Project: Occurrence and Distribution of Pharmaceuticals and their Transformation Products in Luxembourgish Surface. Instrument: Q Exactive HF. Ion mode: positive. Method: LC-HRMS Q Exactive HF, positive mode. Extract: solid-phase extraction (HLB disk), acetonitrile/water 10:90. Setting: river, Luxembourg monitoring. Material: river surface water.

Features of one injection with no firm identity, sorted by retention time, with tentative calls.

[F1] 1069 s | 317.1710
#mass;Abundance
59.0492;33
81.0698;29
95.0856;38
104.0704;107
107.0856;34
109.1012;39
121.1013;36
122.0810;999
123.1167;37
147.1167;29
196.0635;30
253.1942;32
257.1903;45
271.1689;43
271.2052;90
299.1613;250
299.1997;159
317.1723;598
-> Tentative composition C17H26NaO4+. This scan alone may not settle the call. Much of the strong signal is not assigned to this ion.

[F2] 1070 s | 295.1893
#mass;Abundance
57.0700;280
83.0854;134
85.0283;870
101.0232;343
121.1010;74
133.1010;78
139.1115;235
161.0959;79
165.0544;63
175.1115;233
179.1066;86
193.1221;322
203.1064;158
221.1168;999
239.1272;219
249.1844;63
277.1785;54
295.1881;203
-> Ion C17H27O4+, likely [M+H]+ of C17H26O4; structure open. Confidence 0.88.
Peaks: 57.0700 = C4H9+; 83.0854 = C6H11+; 85.0283 = C4H5O2+; 101.0232 = C4H5O3+; 121.1010 = C9H13+; 133.1010 = C10H13+; 139.1115 = C9H15O+; 161.0959 = C11H13O+; 165.0544 = C9H9O3+; 175.1115 = C12H15O+; 179.1066 = C11H15O2+; 193.1221 = C12H17O2+; 221.1168 = C13H17O3+; 239.1272 = C13H19O4+; 249.1844 = C16H25O2+; 277.1785 = C17H25O3+; 295.1881 = C17H27O4+ (precursor)

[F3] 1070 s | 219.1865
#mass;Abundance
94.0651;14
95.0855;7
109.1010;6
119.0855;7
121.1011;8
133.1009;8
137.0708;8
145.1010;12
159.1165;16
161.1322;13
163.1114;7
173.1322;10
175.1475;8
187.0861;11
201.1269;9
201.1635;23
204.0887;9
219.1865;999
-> Low-mass fragments fit 173.1322 C13H17+, 161.1322 C12H17+, 159.1165 C12H15+, 145.1010 C11H13+, 133.1009 C10H13+, 121.1011 C9H13+, 119.0855 C9H11+, 109.1010 C8H13+, 95.0855 C7H11+, 94.0651 C6H8N+.

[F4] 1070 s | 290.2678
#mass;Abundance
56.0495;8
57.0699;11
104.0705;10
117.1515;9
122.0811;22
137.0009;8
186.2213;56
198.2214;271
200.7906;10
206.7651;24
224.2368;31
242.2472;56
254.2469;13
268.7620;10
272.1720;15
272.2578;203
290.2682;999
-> [M+H]+ of C16H35NO3; a weak lead is 2-(dodecylamino)-2-(hydroxymethyl)propane-1,3-diol, CCCCCCCCCCCCNC(CO)(CO)CO or something close to it. Class: Organonitrogen compounds. Confidence 0.66.
Peaks: 57.0699 = C4H9+; 122.0811 = C4H12NO3+; 186.2213 = C12H28N+; 198.2214 = C13H28N+; 224.2368 = C15H30N+; 242.2472 = C15H32NO+; 254.2469 = C16H32NO+; 272.2578 = C16H34NO2+; 290.2682 = C16H36NO3+ (precursor)
Ranked candidates for C16H35NO3 [M+H]+: 2-(dodecylamino)-2-(hydroxymethyl)propane-1,3-diol, CCCCCCCCCCCCNC(CO)(CO)CO 0.66; other 0.34

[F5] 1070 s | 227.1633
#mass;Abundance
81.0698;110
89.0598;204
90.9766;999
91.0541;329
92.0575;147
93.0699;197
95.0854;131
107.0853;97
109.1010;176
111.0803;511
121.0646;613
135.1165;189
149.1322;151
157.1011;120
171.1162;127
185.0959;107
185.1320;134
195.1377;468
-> Ion C13H23O3+, likely [M+H]+ of C13H22O3; structure open. Confidence 0.84.
Peaks: 81.0698 = C6H9+; 91.0541 = C7H7+; 93.0699 = C7H9+; 95.0854 = C7H11+; 107.0853 = C8H11+; 109.1010 = C8H13+; 111.0803 = C7H11O+; 121.0646 = C8H9O+; 135.1165 = C10H15+; 149.1322 = C11H17+; 157.1011 = C12H13+; 195.1377 = C12H19O2+
Ranked candidates for C13H22O3 [M+H]+: Methyl dihydrojasmonate, CCCCCC1C(=O)CCC1CC(=O)OC 0.13; other 0.87

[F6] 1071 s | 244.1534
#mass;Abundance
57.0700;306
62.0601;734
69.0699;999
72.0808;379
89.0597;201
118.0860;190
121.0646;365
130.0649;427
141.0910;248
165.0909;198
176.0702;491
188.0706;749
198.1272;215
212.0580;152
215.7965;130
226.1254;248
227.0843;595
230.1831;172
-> Tentative composition C12H22NO4+. Class: Phenol ethers. This scan alone may not settle the call. Confidence 0.88.
Peaks: 57.0700 = C4H9+; 69.0699 = C5H9+; 89.0597 = C4H9O2+; 121.0646 = C8H9O+; 141.0910 = C8H13O2+; 165.0909 = C10H13O2+

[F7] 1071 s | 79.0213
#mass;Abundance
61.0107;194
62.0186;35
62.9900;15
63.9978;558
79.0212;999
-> Best structure, with high confidence: Dimethyl sulfoxide, C[S+](C)[O-] (C2H6OS, [M+H]+). Confidence 0.90.
Peaks: 61.0107 = C2H5S+; 79.0212 = C2H7OS+ (precursor)
Ranked candidates for C2H6OS [M+H]+: Dimethyl sulfoxide, C[S+](C)[O-] 0.90; other 0.10

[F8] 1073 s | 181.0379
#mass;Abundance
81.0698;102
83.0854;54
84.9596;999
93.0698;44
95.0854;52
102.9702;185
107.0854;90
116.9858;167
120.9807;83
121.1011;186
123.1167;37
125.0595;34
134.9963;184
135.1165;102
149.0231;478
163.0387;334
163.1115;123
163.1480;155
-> Likely calcium adduct ion: CaC4H13O5+. Confidence 0.87.

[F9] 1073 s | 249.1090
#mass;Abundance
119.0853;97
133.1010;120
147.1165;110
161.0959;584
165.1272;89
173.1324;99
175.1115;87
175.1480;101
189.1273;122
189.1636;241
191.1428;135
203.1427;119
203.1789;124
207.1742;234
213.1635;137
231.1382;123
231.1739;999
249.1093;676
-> Composition C12H18NaO4+; not identified further. Another ion of the same compound would help confirm this.

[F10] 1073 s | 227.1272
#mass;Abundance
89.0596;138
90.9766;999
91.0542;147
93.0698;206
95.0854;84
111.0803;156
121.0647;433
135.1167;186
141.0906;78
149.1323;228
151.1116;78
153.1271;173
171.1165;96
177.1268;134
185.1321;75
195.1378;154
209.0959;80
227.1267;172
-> Composition C12H19O4+; not identified further. Confidence 0.94.
Peaks: 89.0596 = C4H9O2+; 91.0542 = C7H7+; 93.0698 = C7H9+; 95.0854 = C7H11+; 111.0803 = C7H11O+; 121.0647 = C8H9O+; 135.1167 = C10H15+; 141.0906 = C8H13O2+; 149.1323 = C11H17+; 151.1116 = C10H15O+; 153.1271 = C10H17O+; 227.1267 = C12H19O4+ (precursor)

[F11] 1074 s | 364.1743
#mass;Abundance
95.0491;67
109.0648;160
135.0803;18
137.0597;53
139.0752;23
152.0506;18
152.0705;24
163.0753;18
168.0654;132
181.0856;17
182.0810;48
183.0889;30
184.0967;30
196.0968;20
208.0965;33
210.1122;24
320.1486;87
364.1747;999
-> Ion C19H26NO6+, likely [M+H]+ of C19H25NO6; structure open. Confidence 0.82.
Peaks: 95.0491 = C6H7O+; 109.0648 = C7H9O+; 135.0803 = C9H11O+; 137.0597 = C8H9O2+; 139.0752 = C8H11O2+; 152.0705 = C8H10NO2+; 163.0753 = C10H11O2+; 168.0654 = C8H10NO3+; 181.0856 = C10H13O3+; 182.0810 = C9H12NO3+; 183.0889 = C9H13NO3+•; 184.0967 = C9H14NO3+; 196.0968 = C10H14NO3+; 208.0965 = C11H14NO3+; 210.1122 = C11H16NO3+; 320.1486 = C17H22NO5+; 364.1747 = C19H26NO6+ (precursor)

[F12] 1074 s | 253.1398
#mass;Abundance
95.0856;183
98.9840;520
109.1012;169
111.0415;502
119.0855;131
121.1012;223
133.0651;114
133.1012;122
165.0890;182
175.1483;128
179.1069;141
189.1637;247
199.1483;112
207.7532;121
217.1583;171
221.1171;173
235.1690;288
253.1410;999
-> Ion C12H22NaO4+, likely [M+Na]+ of C12H22O4; structure open. This scan alone may not settle the call. Confidence 0.88.
Peaks: 95.0856 = C7H11+; 109.1012 = C8H13+; 111.0415 = C4H8NaO2+; 119.0855 = C9H11+; 121.1012 = C9H13+; 133.0651 = C9H9O+; 133.1012 = C10H13+; 165.0890 = C8H14NaO2+; 179.1069 = C11H15O2+; 253.1410 = C12H22NaO4+ (precursor)
Ranked candidates for C12H22O4 [M+Na]+: 3-butanoyloxyoctanoic acid, CCCCCC(CC(=O)O)OC(=O)CCC 0.10; other 0.90

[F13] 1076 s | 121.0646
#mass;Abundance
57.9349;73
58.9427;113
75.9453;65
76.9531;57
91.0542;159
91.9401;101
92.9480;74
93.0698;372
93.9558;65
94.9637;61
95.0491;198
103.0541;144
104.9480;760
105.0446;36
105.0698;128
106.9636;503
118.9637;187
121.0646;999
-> Tentative composition C8H9O+.

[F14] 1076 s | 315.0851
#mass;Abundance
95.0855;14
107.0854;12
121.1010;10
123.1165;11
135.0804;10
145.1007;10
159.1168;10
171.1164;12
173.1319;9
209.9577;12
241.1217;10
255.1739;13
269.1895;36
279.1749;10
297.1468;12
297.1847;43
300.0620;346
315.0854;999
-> Tentative composition C17H15O6+. Class: Flavonoids. Confidence 0.68.
Peaks: 300.0620 = C16H12O6+•; 315.0854 = C17H15O6+ (precursor)
Ranked candidates for C17H14O6 [M+H]+: Pectolinarigenin, COc1ccc(-c2cc(=O)c3c(O)c(OC)c(O)cc3o2)cc1 0.21; Ermanin, COc1ccc(-c2oc3cc(O)cc(O)c3c(=O)c2OC)cc1 0.06; Pilloin, COc1cc(O)c2c(=O)cc(-c3ccc(OC)c(O)c3)oc2c1 0.04; other 0.69

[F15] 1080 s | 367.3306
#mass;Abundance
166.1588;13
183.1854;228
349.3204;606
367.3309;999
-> Composition C22H43N2O2+; not identified further. This scan alone may not settle the call. Confidence 0.93.
Peaks: 183.1854 = C11H23N2+; 349.3204 = C22H41N2O+; 367.3309 = C22H43N2O2+ (precursor)
Ranked candidates for C22H42N2O2 [M+H]+: 1,13-diazacyclotetracosane-2,14-dione, O=C1CCCCCCCCCCNC(=O)CCCCCCCCCCN1 0.40; other 0.60

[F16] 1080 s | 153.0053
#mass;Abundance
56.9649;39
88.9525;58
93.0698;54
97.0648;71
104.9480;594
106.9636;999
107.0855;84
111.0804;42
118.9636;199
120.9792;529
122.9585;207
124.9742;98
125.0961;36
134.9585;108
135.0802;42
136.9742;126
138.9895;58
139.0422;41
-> Reads as inorganic or metal-containing ion. This scan alone may not settle the call. Confidence 0.78.

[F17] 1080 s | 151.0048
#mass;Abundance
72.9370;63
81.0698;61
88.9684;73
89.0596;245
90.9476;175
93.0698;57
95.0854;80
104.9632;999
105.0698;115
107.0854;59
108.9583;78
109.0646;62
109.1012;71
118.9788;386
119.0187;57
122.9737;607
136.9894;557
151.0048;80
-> Reads as inorganic or metal-containing ion. Confidence 0.80.

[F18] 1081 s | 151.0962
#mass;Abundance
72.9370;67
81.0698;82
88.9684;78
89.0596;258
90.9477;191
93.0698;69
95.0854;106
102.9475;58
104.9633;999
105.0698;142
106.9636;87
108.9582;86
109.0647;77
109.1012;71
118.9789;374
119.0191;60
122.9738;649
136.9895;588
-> Ion C6H15O4+, likely [M+H]+ of C6H14O4; structure open. Much of the strong signal is not assigned to this ion.

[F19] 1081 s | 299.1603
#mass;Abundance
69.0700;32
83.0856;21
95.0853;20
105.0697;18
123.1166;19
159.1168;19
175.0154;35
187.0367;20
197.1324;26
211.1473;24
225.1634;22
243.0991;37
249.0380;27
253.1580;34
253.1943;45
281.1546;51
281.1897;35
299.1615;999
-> Mass differences fit C4H8 to 243.0991. Low-mass fragments fit 159.1168 C12H15+, 123.1166 C9H15+, 105.0697 C8H9+, 95.0853 C7H11+, 83.0856 C6H11+, 69.0700 C5H9+.

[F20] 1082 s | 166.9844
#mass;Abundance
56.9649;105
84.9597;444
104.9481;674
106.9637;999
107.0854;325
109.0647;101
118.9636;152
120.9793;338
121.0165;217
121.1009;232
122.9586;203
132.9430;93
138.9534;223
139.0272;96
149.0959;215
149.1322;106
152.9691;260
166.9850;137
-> Likely nickel adduct ion: NiC3H9O4+. Confidence 0.69.

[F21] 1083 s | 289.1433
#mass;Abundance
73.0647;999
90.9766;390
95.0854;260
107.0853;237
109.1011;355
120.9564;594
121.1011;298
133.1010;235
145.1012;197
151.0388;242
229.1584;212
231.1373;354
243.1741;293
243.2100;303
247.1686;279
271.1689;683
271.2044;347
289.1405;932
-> Tentative composition C17H21O4+. This scan alone may not settle the call. Confidence 0.83.
Peaks: 73.0647 = C4H9O+; 95.0854 = C7H11+; 107.0853 = C8H11+; 109.1011 = C8H13+; 121.1011 = C9H13+; 133.1010 = C10H13+; 145.1012 = C11H13+; 151.0388 = C8H7O3+; 231.1373 = C15H19O2+; 289.1405 = C17H21O4+ (precursor)

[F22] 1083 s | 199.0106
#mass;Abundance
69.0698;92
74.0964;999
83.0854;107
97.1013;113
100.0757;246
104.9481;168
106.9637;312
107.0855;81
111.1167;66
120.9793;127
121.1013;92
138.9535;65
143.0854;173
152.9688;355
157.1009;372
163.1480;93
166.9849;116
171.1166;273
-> Likely nickel adduct ion: NiC4H13O5+. Confidence 0.73.

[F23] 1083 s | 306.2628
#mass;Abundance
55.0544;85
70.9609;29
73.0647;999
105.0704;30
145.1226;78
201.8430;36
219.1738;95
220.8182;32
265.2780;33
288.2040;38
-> Tentative composition C16H36NO4+. Confidence 0.66.
Peaks: 55.0544 = C4H7+; 73.0647 = C4H9O+; 145.1226 = C8H17O2+
Ranked candidates for C16H32O4 [M+NH4]+: 1,6,11,16-tetraoxacycloicosane, C1CCOCCCCOCCCCOCCCCOC1 0.18; other 0.82

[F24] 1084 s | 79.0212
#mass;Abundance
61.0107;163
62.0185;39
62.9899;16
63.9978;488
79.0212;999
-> Best structure, with high confidence: Dimethyl sulfoxide, C[S+](C)[O-] (C2H6OS, [M+H]+). Confidence 0.90.
Peaks: 61.0107 = C2H5S+; 79.0212 = C2H7OS+ (precursor)
Ranked candidates for C2H6OS [M+H]+: Dimethyl sulfoxide, C[S+](C)[O-] 0.90; other 0.10

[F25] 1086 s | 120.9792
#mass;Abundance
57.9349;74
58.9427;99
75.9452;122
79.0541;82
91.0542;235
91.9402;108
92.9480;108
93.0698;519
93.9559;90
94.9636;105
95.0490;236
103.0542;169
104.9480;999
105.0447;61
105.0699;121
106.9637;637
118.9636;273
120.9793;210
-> Likely nickel adduct ion: NiC2H7O2+. Confidence 0.88.
